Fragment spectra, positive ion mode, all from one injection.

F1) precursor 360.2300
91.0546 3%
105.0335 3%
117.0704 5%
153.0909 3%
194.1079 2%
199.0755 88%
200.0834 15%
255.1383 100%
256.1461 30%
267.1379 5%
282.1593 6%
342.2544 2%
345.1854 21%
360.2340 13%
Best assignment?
Formula candidates: C18H35NO4P+ (score 0.37, explains 74%). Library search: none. Observed at 19.5 min.

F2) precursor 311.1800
91.0544 98% "C7H7+"
105.0337 23%
105.0701 100% "C8H9+"
107.0493 25%
117.0700 35% "C9H9+ (loss of C15H14)"
129.0700 26% "C10H9+ (loss of C14H14)"
167.0856 20% "C13H11+ (loss of C11H12)"
181.1014 30% "C14H13+ (loss of C10H10)"
193.1013 42% "C15H13+ (loss of C9H10)"
205.1012 22% "C16H13+ (loss of C8H10)"
207.1170 55% "C16H15+ (loss of C8H8)"
219.1172 19% "C17H15+ (loss of C7H8)"
233.1331 29% "C18H17+ (loss of C6H6)"
311.1815 52% "C24H23+ (precursor)"
Identity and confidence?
Ion formula probably C24H23+. Observed at 18.3 min.

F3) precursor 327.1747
91.0544 29% "C7H7+"
105.0337 56% "C7H5O+"
105.0700 100% "C8H9+"
107.0493 18% "C7H7O+"
131.0856 11% "C10H11+ (loss of C14H12O)"
143.0856 9% "C11H11+ (loss of C13H12O)"
181.1013 17% "C14H13+ (loss of C10H10O)"
205.1011 17% "C16H13+ (loss of C8H10O)"
221.0963 26% "C16H13O+ (loss of C8H10)"
231.1171 44% "C18H15+ (loss of C6H8O)"
234.1202 12%
249.1278 23% "C18H17O+ (loss of C6H6)"
309.1643 18% "C24H21+ (loss of H2O)"
327.1742 99% "C24H23O+ (precursor)"
What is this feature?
C24H23O+; most likely C24H22O as [M+H]+. No structure assigned. Observed at 18.6 min.

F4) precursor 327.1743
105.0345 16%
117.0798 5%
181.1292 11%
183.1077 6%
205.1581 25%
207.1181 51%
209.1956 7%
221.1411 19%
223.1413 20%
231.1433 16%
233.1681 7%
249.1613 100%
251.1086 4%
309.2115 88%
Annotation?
Ion formula C24H23O+; adduct and structure open. This scan alone may not settle the call. Observed at 19.7 min.

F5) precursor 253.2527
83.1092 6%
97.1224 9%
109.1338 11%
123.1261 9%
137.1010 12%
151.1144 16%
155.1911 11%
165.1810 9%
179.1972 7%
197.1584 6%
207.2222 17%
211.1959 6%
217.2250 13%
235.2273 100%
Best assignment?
Ion formula C17H33O+; adduct and structure open. This scan alone may not settle the call. Some main peaks are unassigned, so the spectrum may be mixed. Observed at 19.7 min.

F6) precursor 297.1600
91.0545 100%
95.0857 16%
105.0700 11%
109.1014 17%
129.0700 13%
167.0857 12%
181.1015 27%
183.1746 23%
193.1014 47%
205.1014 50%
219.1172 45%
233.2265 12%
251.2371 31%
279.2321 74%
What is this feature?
By mass alone: 129.0700 C10H9+, 109.1014 C8H13+, 105.0700 C8H9+, 95.0857 C7H11+, 91.0545 C7H7+. Commonly read as 91.0545 (benzyl or tropylium), though other structures fit. No formula scored well. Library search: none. Observed at 19.8 min.

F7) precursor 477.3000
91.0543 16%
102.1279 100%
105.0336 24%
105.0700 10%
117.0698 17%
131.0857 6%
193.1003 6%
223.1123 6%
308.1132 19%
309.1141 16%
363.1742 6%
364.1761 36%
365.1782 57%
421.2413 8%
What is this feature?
By mass alone: 131.0857 C10H11+, 117.0698 C9H9+, 105.0700 C8H9+, 102.1279 C6H16N+, 91.0543 C7H7+. Commonly read as 91.0543 (benzyl or tropylium), though other structures fit. No formula scored well. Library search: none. Observed at 19.5 min.

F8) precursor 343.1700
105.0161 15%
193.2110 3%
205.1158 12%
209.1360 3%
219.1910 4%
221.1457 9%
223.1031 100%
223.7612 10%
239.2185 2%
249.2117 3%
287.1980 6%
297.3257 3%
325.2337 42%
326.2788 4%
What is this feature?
Ion formula probably C24H23O2+. This scan alone may not settle the call. Some main peaks are unassigned, so the spectrum may be mixed. Observed at 20.1 min.

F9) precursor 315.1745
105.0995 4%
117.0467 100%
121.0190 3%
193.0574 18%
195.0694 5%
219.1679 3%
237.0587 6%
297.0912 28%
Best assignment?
Ion formula probably C23H23O+. This scan alone may not settle the call. Some main peaks are unassigned, so the spectrum may be mixed. Observed at 20.0 min.

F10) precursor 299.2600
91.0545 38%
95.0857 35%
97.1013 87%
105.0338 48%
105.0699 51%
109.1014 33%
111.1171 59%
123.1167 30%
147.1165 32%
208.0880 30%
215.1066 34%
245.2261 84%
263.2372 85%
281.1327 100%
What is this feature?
By mass alone: 111.1171 C8H15+, 109.1014 C8H13+, 97.1013 C7H13+, 95.0857 C7H11+, 91.0545 C7H7+. Commonly read as 91.0545 (benzyl or tropylium), though other structures fit. No formula scored well. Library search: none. Observed at 19.4 min.

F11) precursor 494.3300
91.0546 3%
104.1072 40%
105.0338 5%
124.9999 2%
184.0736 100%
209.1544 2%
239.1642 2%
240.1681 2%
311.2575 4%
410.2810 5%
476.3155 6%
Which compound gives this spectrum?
Formula candidates: C28H48NO4S+ (score 0.76, explains 79%). If C28H48NO4S+: main product ions: 105.0338 C7H5O+, 104.1072 C5H14NO+. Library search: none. Observed at 19.8 min.

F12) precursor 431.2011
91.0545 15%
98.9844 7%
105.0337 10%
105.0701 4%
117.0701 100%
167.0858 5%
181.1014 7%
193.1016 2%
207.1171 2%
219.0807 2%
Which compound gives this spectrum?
Formula candidates: C31H27O2+ (score 0.63, explains 88%). If C31H27O2+: fragment formulas: 181.1014 C14H13+, 167.0858 C13H11+, 117.0701 C9H9+, 105.0701 C8H9+, 105.0337 C7H5O+, 91.0545 C7H7+. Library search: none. Observed at 20.1 min.

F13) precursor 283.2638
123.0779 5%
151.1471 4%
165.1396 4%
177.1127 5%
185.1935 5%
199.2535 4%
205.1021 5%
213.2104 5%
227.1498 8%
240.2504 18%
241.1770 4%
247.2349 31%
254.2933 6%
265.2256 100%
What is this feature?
Ion formula C18H35O2+; adduct and structure open. This scan alone may not settle the call. Some main peaks are unassigned, so the spectrum may be mixed. Observed at 19.1 min.

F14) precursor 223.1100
91.0545 2%
105.0338 49% "C7H5O+ (loss of C9H10)"
107.0495 3% "C7H7O+ (loss of C9H8)"
117.0701 3% "C9H9+ (loss of C7H6O)"
129.0701 3% "C10H9+ (loss of C6H6O)"
145.0651 45% "C10H9O+ (loss of C6H6)"
181.1018 2%
205.1015 10% "C16H13+ (loss of H2O)"
205.1951 1%
223.1122 100% "C16H15O+ (precursor)"
Which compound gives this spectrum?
C16H15O+; most likely C16H14O as [M+H]+. No structure assigned. Observed at 19.8 min.
Possible structures for C16H14O [M+H]+ (probability): Dypnone, CC(=CC(=O)c1ccccc1)c1ccccc1, p=7%; 3-(4-methylphenyl)-1-phenylprop-2-en-1-one, Cc1ccc(C=CC(=O)c2ccccc2)cc1, p=7%; 3-cyclohepta-1,3,6-trien-1-yl-1-phenylprop-2-en-1-one, O=C(C=CC1=CC=CCC=C1)c1ccccc1, p=7%; 3-cyclohepta-1,4,6-trien-1-yl-1-phenylprop-2-en-1-one, O=C(C=CC1=CCC=CC=C1)c1ccccc1, p=3%; something else, p=76%

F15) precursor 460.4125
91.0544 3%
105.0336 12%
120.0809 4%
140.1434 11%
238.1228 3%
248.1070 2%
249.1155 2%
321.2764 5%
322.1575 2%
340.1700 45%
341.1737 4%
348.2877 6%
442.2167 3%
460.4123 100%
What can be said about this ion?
By mass alone: 140.1434 C9H18N+, 120.0809 C8H10N+, 91.0544 C7H7+. No formula scored well. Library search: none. Observed at 18.4 min.

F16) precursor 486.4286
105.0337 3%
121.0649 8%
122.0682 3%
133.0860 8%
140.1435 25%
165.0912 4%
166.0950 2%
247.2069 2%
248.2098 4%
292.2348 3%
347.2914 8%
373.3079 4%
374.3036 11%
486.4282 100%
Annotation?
By mass alone: 140.1435 C9H18N+, 133.0860 C6H13O3+, 121.0649 C8H9O+. Commonly read as 133.0860 (polyethylene glycol unit), though other structures fit. No formula scored well. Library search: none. Observed at 18.7 min.

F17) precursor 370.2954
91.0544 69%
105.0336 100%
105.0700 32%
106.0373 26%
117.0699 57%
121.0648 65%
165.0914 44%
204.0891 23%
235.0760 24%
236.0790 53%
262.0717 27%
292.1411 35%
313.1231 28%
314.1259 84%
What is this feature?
Ion formula probably C21H40NO4+. Observed at 19.5 min.

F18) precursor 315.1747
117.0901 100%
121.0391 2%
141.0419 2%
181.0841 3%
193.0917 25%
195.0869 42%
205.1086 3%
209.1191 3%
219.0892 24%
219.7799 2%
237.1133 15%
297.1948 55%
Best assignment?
Ion formula probably C23H23O+. This scan alone may not settle the call. Some main peaks are unassigned, so the spectrum may be mixed. Observed at 18.9 min.

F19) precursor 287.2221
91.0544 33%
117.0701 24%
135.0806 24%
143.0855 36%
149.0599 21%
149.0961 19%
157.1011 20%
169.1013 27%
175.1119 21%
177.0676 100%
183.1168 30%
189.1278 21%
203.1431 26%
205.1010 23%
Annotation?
No formula scored well. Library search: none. Observed at 19.3 min.

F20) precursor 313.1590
91.0544 93% "C7H7+"
105.0337 18% "C7H5O+"
107.0494 20% "C7H7O+"
115.0545 3%
117.0701 100% "C9H9+ (loss of C14H12O)"
149.0599 13%
193.1016 5% "C15H13+ (loss of C8H8O)"
207.1169 4%
217.1014 17% "C17H13+ (loss of C6H8O)"
235.1120 24% "C17H15O+ (loss of C6H6)"
284.2952 8%
285.2988 3%
295.1489 3%
What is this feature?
Ion formula C23H21O+; adduct and structure open. This scan alone may not settle the call. Observed at 18.6 min.

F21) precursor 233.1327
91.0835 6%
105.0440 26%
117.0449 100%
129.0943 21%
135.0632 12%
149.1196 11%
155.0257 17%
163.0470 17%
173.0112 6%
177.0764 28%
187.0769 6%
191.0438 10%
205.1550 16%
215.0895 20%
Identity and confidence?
Ion formula C18H17+; adduct and structure open. This scan alone may not settle the call. Some main peaks are unassigned, so the spectrum may be mixed. Observed at 18.4 min.

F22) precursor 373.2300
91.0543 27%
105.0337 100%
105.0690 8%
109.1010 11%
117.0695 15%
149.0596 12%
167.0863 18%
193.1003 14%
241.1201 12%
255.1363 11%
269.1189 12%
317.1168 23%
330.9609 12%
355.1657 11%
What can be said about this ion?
By mass alone: 117.0695 C9H9+, 109.1010 C8H13+, 91.0543 C7H7+. Commonly read as 91.0543 (benzyl or tropylium), though other structures fit. No formula scored well. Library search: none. Observed at 19.5 min.

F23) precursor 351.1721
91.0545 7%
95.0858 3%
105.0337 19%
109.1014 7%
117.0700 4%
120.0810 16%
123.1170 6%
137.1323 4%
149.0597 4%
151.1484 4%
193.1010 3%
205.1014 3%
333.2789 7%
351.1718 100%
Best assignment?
By mass alone: 151.1484 C11H19+, 137.1323 C10H17+, 123.1170 C9H15+, 120.0810 C8H10N+, 117.0700 C9H9+, 109.1014 C8H13+, 95.0858 C7H11+, 91.0545 C7H7+. Commonly read as 120.0810 (phenylalanine immonium), 91.0545 (benzyl or tropylium), though other structures fit. No formula scored well. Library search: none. Observed at 18.6 min.

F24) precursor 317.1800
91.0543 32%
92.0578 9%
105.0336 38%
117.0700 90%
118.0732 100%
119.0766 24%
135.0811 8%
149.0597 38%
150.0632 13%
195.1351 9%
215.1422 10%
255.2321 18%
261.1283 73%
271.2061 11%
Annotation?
By mass alone: 117.0700 C9H9+, 91.0543 C7H7+. Commonly read as 91.0543 (benzyl or tropylium), though other structures fit. No formula scored well. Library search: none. Observed at 19.1 min.

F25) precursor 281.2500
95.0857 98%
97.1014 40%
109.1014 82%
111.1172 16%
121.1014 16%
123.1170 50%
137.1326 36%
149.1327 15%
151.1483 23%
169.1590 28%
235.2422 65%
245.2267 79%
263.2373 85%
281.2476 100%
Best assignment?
No formula scored well. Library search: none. Observed at 18.3 min.

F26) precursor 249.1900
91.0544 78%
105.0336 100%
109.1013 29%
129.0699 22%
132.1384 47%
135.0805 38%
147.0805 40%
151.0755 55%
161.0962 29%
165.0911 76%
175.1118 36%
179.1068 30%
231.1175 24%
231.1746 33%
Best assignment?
No formula scored well. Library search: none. Observed at 19.9 min.

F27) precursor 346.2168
91.0544 33% "C7H7+"
105.0335 7% "C7H5O+"
105.0699 9% "C8H9+"
117.0700 17% "C9H9+"
129.0700 30% "C10H9+"
131.0856 100% "C10H11+"
132.0890 16%
167.0857 7% "C13H11+ (loss of C11H17NO)"
181.1012 10% "C14H13+ (loss of C10H15NO)"
207.1169 86% "C16H15+ (loss of C8H13NO)"
219.1162 6% "C17H15+ (loss of C7H13NO)"
224.1158 6%
233.1327 18% "C18H17+ (loss of C6H11NO)"
311.1808 7% "C24H23+ (loss of H2O + NH3)"
What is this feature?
Ion formula probably C24H28NO+. Observed at 20.0 min.

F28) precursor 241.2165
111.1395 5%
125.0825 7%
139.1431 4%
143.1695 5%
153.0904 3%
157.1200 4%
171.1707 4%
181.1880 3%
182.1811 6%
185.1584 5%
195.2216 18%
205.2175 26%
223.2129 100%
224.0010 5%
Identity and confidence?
Ion formula C15H29O2+; adduct and structure open. This scan alone may not settle the call. Some main peaks are unassigned, so the spectrum may be mixed. Observed at 19.0 min.

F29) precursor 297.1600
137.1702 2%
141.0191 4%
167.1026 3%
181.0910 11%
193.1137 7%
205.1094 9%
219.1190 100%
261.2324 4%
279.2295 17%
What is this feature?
Ion formula probably C18H21N2O2+. Observed at 18.7 min.

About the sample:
Species: Homo sapiens
Instrument: LTQ Orbitrap Velos
Preparation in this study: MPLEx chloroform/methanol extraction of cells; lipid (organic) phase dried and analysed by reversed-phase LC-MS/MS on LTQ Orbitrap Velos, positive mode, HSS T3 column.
Extract: MPLEx chloroform/methanol, lipid phase
Treatment: mock infection
Time: 36 h
Material: primary human airway epithelial cells
Method: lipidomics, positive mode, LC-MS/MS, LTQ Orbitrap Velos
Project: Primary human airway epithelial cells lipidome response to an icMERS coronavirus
